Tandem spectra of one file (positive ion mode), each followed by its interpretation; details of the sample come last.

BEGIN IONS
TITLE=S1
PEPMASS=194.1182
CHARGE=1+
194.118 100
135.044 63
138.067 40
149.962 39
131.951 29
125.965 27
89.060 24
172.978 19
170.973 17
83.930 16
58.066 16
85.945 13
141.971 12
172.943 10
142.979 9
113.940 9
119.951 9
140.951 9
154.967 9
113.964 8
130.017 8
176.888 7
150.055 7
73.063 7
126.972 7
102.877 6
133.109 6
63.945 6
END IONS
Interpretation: Neutral losses: C3H9N to 135.044. Ion formula probably C11H16NO2+. A better scan would help confirm this. Eluted at 1.9 min.

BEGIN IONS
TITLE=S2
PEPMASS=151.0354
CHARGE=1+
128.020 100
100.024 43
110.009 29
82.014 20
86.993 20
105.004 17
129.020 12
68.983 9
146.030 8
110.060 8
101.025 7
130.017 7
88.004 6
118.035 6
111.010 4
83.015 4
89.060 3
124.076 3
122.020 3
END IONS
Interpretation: Likely magnesium adduct ion: MgC5H7N2O2+. Estimated probability 0.79. Eluted at 1.9 min.

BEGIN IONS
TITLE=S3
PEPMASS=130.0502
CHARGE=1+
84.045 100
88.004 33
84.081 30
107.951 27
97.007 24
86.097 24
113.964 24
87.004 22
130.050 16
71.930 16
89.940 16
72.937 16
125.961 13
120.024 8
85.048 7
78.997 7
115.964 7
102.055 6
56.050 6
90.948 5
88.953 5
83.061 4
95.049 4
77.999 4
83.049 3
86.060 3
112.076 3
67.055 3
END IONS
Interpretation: Neutral losses: C3H6 to 88.004, CH2O2 to 84.045. Composition C5H8NO3+; not identified further. Possibly formed in the source. Much of the strong signal is not assigned to this ion. Eluted at 2.0 min.

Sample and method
Species: Homo sapiens
Mass spectrometer: Q Exactive
Study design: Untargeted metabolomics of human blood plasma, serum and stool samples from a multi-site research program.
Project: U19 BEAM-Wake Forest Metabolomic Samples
